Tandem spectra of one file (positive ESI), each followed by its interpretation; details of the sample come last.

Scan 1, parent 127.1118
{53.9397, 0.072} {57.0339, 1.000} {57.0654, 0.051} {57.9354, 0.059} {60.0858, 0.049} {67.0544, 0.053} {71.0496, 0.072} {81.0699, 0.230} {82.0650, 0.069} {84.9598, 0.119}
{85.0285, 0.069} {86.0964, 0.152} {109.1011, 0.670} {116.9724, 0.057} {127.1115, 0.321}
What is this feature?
Mass differences fit H2O to 109.1011, C2H6O to 81.0699. By mass alone: 109.1011 C8H13+, 86.0964 C5H12N+, 82.0650 C5H8N+, 81.0699 C6H9+, 71.0496 C4H7O+, 67.0544 C5H7+, 57.0339 C3H5O+. Commonly read as 86.0964 (leucine or isoleucine immonium), though other structures fit. Retention time: 2.3 min.

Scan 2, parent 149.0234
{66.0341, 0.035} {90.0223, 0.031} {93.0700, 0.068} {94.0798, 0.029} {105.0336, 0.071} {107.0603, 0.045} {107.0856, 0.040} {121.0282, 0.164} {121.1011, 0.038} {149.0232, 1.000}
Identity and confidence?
The ion is C8H5O3+. Retention time: 6.0 min.

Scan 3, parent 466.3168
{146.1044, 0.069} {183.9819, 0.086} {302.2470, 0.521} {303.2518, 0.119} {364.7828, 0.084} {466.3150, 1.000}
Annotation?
Tentative composition C26H44NO6+. Retention time: 4.5 min.
Fragment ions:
302.2470 C20H32NO+
466.3150 precursor

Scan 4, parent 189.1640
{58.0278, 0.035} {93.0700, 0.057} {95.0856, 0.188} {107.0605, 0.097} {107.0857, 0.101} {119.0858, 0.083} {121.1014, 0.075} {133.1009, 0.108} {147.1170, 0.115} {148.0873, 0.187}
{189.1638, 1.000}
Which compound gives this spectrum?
The ion is C14H21+. This scan alone may not settle the call. Retention time: 5.5 min.
Fragment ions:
93.0700 C7H9+ loss of C7H12
95.0856 C7H11+ loss of C7H10
107.0857 C8H11+ loss of C6H10
119.0858 C9H11+ loss of C5H10
121.1014 C9H13+ loss of C5H8
133.1009 C10H13+ loss of C4H8
147.1170 C11H15+ loss of C3H6
189.1638 precursor

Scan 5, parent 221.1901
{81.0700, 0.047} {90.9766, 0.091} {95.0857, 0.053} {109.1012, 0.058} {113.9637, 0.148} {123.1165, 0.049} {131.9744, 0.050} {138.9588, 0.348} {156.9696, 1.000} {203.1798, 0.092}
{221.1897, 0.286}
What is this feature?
Likely inorganic or metal-containing ion. This scan alone may not settle the call. Retention time: 6.7 min.

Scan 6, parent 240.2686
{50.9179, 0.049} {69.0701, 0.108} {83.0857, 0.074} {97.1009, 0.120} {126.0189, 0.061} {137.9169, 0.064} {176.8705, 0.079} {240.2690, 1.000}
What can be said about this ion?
The ion is C16H34N+. This scan alone may not settle the call. Retention time: 7.1 min.
Fragment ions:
69.0701 C5H9+
83.0857 C6H11+
97.1009 C7H13+
240.2690 precursor

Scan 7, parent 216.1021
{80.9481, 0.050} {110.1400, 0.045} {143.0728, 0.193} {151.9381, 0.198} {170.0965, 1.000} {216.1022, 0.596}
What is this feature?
C13H14NO2+; most likely C13H13NO2 as [M+H]+. No structure assigned. Retention time: 4.8 min.
Fragment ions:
143.0728 C10H9N+•
170.0965 C12H12N+ loss of CH2O2
216.1022 precursor

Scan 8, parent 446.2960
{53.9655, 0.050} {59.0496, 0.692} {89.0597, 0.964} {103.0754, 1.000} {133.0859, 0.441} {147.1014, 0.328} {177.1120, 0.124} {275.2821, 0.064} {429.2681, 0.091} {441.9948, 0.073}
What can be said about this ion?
[M+NH4]+ of C19H40O10, probably nonaethylene glycol monomethyl ether, COCCOCCOCCOCCOCCOCCOCCOCCOCCO. Likely class: Organooxygen compounds. Retention time: 2.9 min.
Fragment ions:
59.0496 C3H7O+
89.0597 C4H9O2+
103.0754 C5H11O2+ from *CCOCCOC
133.0859 C6H13O3+
147.1014 C7H15O3+ from *CCOCCOCCOC
177.1120 C8H17O4+
429.2681 C19H41O10+ loss of NH3
Candidates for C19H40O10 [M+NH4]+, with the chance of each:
nonaethylene glycol monomethyl ether, COCCOCCOCCOCCOCCOCCOCCOCCOCCO: 74%
other: 26%

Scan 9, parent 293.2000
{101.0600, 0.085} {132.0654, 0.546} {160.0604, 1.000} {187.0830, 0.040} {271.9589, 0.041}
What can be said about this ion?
By mass alone: 101.0600 C5H9O2+. Retention time: 3.7 min.

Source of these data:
Sample origin: Mus musculus
MS platform: Q Exactive
Setting: normal light:dark cycle
Social defeat: yes
Strain: C57BL/6N
Treatment: vehicle (borate-buffered saline)
Time: day 64
Latitude and longitude as deposited: 40.10 N, 107.25 W
Material: blood plasma
Method: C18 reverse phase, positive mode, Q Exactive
Data set: ONR Primary - plasma
